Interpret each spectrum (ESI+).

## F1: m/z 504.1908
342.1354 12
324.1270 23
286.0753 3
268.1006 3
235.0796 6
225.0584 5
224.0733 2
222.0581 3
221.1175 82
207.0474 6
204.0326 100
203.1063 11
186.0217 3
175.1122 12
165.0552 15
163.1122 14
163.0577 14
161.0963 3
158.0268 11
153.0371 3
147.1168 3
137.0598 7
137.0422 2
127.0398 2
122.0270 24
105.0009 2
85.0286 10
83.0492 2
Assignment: Candidate ion formulas, none certain: C22H34NO10S+ (score 0.36, explains 100%). Mass differences fit C6H12O6 to 324.1270. Low-mass fragments fit 163.1122 C11H15O+, 85.0286 C4H5O2+. Eluted at 1.9 min.

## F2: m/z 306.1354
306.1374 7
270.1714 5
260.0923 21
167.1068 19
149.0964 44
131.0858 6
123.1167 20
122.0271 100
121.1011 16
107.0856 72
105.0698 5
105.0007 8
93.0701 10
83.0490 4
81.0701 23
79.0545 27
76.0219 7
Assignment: Likely formula C13H23NO5S ([M+H]+, ion C13H24NO5S+). (p = 0.75). Eluted at 1.9 min.
Annotated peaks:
- 306.1374 = C13H24NO5S+ precursor
- 167.1068 = C10H15O2+ loss of C3H9NO3S
- 149.0964 = C10H13O+ loss of C3H11NO4S
- 131.0858 = C10H11+ loss of C3H13NO5S
- 123.1167 = C9H15+ loss of C4H9NO5S
- 122.0271 = C3H8NO2S+ loss of C10H16O3
- 121.1011 = C9H13+ loss of C4H11NO5S
- 107.0856 = C8H11+ loss of C5H13NO5S
- 105.0698 = C8H9+
- 105.0007 = C3H5O2S+
- 93.0701 = C7H9+
- 81.0701 = C6H9+
- 79.0545 = C6H7+
- 76.0219 = C2H6NS+

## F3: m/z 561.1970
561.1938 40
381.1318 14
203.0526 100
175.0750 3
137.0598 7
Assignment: [M+Na]+ of C26H34O12; probably Tanegoside (Not validated), COc1cc(C2OCC(C(OC3OC(CO)C(O)C(O)C3O)c3ccc(O)c(OC)c3)C2CO)ccc1O or a near isomer. Class: Lignan glycosides. (p = 0.86). Eluted at 1.9 min.
Annotated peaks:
- 561.1938 = C26H34NaO12+ precursor
- 381.1318 = C20H22NaO6+ loss of C6H12O6
- 203.0526 = C6H12NaO6+
- 137.0598 = C8H9O2+
Possible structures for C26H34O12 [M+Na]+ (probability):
- Tanegoside (Not validated), COc1cc(C2OCC(C(OC3OC(CO)C(O)C(O)C3O)c3ccc(O)c(OC)c3)C2CO)ccc1O (0.18)
- something else (0.82)

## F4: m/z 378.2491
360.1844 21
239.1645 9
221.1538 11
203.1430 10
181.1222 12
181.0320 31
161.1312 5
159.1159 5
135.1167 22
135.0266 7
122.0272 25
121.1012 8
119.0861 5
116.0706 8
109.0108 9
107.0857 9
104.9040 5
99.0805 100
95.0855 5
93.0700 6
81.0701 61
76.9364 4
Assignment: Ion formula probably C18H36NO7+. (p = 0.61). Eluted at 2.2 min.
Annotated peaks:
- 203.1430 = C14H19O+ loss of C4H17NO6
- 181.1222 = C11H17O2+ loss of C7H19NO5
- 135.1167 = C10H15+
- 121.1012 = C9H13+
- 119.0861 = C9H11+
- 107.0857 = C8H11+
- 99.0805 = C6H11O+
- 95.0855 = C7H11+
- 93.0700 = C7H9+
- 81.0701 = C6H9+

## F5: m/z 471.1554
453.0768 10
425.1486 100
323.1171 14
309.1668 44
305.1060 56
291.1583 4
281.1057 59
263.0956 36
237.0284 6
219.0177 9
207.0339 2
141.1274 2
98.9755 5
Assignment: Candidate ion formulas, none certain: C19H27N4O8S+ (score 0.20, explains 90%). Mass differences fit CH2O2 to 425.1486. Eluted at 2.3 min.

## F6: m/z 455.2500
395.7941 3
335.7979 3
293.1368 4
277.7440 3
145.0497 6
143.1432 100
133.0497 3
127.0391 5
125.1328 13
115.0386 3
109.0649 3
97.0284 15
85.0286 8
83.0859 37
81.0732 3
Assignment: Likely formula C20H38O11 ([M+H]+, ion C20H39O11+). Class: Fatty Acyls. (p = 0.87). Eluted at 2.4 min.
Annotated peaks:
- 145.0497 = C6H9O4+
- 143.1432 = C9H19O+
- 127.0391 = C6H7O3+
- 125.1328 = C9H17+
- 97.0284 = C5H5O2+
- 85.0286 = C4H5O2+
- 83.0859 = C6H11+

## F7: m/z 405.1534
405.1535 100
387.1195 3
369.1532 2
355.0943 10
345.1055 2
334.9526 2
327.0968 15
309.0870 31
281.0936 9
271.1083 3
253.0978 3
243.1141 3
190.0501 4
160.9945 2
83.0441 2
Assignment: Ion formula probably C19H26NaO8+. This ion alone may not settle the call. Eluted at 2.4 min.

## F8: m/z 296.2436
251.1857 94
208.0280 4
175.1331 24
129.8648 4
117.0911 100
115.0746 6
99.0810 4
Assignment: Tentatively CCOCC(C)OCC(C)OCC(C)OCC(C)O (C14H30O5, [M+NH4]+). Class: Organooxygen compounds. (p = 0.62). Eluted at 2.4 min.
Annotated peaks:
- 251.1857 = C12H27O5+ loss of C2H7N
- 117.0911 = C6H13O2+ loss of C8H21NO3
- 115.0746 = C6H11O2+ loss of C8H23NO3
- 99.0810 = C6H11O+ loss of C8H23NO4
Possible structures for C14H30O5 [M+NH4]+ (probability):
- CCOCC(C)OCC(C)OCC(C)OCC(C)O (0.62)
- 2-[2-[2-(2-ethoxypropoxy)propoxy]propoxy]propan-1-ol, CCOC(C)COC(C)COC(C)COC(C)CO (0.06)
- something else (0.32)

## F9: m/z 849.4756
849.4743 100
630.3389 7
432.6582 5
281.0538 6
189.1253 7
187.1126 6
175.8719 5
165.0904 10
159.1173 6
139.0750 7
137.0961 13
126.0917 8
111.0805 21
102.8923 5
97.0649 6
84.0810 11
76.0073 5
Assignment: Low-mass fragments fit 159.1173 C12H15+, 137.0961 C9H13O+, 126.0917 C7H12NO+, 111.0805 C7H11O+, 97.0649 C6H9O+, 84.0810 C5H10N+. Eluted at 2.6 min.

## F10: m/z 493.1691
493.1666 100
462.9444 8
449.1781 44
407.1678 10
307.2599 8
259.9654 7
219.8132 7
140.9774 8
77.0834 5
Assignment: Ion formula probably C22H30NaO11+. (p = 0.51). Eluted at 2.6 min.
Annotated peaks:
- 493.1666 = C22H30NaO11+ precursor
- 449.1781 = C21H30NaO9+ loss of CO2
- 407.1678 = C19H28NaO8+ loss of C3H2O3

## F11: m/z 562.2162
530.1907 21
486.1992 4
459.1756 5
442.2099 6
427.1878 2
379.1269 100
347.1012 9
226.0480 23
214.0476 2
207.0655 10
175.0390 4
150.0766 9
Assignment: Ion formula probably C28H33N3NaO8+. This ion alone may not settle the call. (p = 0.55). Eluted at 2.7 min.
Annotated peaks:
- 530.1907 = C27H29N3NaO7+ loss of CH4O
- 486.1992 = C26H29N3NaO5+ loss of C2H4O3
- 442.2099 = C25H29N3NaO3+ loss of C3H4O5
- 379.1269 = C19H20N2NaO5+ loss of C9H13NO3
- 347.1012 = C18H16N2NaO4+
- 226.0480 = C11H9NNaO3+
- 207.0655 = C11H11O4+
- 175.0390 = C10H7O3+
- 150.0766 = C5H12NO4+

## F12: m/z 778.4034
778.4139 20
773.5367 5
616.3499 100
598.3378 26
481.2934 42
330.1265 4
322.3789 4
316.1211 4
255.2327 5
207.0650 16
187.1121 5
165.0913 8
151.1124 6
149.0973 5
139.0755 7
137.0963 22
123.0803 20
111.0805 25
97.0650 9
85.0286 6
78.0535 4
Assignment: Ion formula probably C40H60NO14+. (p = 0.58). Eluted at 2.8 min.
Annotated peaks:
- 616.3499 = C34H50NO9+ loss of C6H10O5
- 598.3378 = C34H48NO8+ loss of C6H12O6
- 481.2934 = C30H41O5+
- 330.1265 = C25H16N+
- 255.2327 = C16H31O2+
- 207.0650 = C11H11O4+
- 187.1121 = C13H15O+
- 165.0913 = C10H13O2+
- 151.1124 = C10H15O+
- 139.0755 = C8H11O2+
- 137.0963 = C9H13O+
- 123.0803 = C8H11O+
- 111.0805 = C7H11O+
- 97.0650 = C6H9O+
- 85.0286 = C4H5O2+

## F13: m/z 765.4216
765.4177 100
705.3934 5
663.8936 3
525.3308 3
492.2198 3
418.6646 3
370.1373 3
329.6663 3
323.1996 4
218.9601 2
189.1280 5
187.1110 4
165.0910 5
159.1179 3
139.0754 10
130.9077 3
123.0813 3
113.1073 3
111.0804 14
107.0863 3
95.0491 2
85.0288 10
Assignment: Low-mass fragments fit 113.1073 C6H13N2+, 111.0804 C7H11O+, 95.0491 C6H7O+, 85.0288 C4H5O2+. Eluted at 2.9 min.

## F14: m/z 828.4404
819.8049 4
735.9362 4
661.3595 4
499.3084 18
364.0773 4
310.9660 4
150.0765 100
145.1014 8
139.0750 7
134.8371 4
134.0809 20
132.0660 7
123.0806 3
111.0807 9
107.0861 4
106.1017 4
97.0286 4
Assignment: Low-mass fragments fit 145.1014 C11H13+, 134.0809 C5H12NO3+, 132.0660 C5H10NO3+, 111.0807 C7H11O+. Eluted at 2.9 min.

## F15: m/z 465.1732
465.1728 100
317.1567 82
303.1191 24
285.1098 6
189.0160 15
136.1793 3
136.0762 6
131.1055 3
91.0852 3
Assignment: Likely formula C21H30O10 ([M+Na]+, ion C21H30NaO10+). This scan alone may not settle the call. (p = 0.88). Eluted at 3.0 min.
Annotated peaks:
- 465.1728 = C21H30NaO10+ precursor
- 317.1567 = C13H26NaO7+ loss of C8H4O3
- 285.1098 = C15H18NaO4+ loss of C6H12O6
- 189.0160 = C8H6NaO4+

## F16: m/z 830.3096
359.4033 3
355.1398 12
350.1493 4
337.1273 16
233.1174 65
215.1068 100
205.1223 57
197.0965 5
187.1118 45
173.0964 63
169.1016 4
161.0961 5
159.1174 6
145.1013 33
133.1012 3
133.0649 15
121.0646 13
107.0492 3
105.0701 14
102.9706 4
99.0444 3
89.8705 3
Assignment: Low-mass fragments fit 159.1174 C12H15+, 145.1013 C11H13+, 105.0701 C8H9+. Eluted at 3.1 min.

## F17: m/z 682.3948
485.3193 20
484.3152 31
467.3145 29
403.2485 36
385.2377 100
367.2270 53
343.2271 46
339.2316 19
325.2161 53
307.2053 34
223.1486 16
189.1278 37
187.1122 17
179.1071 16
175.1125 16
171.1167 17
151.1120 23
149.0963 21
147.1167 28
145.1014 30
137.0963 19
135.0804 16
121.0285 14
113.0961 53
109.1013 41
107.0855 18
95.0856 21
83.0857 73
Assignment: Candidate ion formulas, none certain: C39H56NO9+ (score 0.40, explains 95%); C32H61NO12P+ (score 0.10, explains 100%). Low-mass fragments fit 171.1167 C13H15+, 151.1120 C10H15O+, 149.0963 C10H13O+, 147.1167 C11H15+, 145.1014 C11H13+, 137.0963 C9H13O+, 135.0804 C9H11O+, 113.0961 C7H13O+, 109.1013 C8H13+, 107.0855 C8H11+, 95.0856 C7H11+, 83.0857 C6H11+. Eluted at 3.2 min.

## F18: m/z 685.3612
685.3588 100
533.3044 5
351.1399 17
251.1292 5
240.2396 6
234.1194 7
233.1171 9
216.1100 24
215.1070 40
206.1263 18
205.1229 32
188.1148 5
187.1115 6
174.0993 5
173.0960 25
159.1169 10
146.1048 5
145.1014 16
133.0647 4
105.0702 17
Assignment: Low-mass fragments fit 159.1169 C12H15+, 145.1014 C11H13+, 105.0702 C8H9+. Eluted at 3.3 min.

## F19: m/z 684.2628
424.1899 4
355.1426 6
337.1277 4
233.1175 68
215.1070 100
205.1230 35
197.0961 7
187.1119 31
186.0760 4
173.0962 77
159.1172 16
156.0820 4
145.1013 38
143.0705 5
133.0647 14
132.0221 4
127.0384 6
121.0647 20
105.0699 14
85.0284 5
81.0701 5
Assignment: Low-mass fragments fit 159.1172 C12H15+, 145.1013 C11H13+, 121.0647 C8H9O+, 105.0699 C8H9+, 85.0284 C4H5O2+. Eluted at 3.4 min.

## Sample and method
Organism or sample type: Cucumis melo
Mass spectrometer: Q Exactive
Treatment: Bacillus FZB42
Material: leaf 6
Dataset: bacterized plants
Tags: Bacterized plants
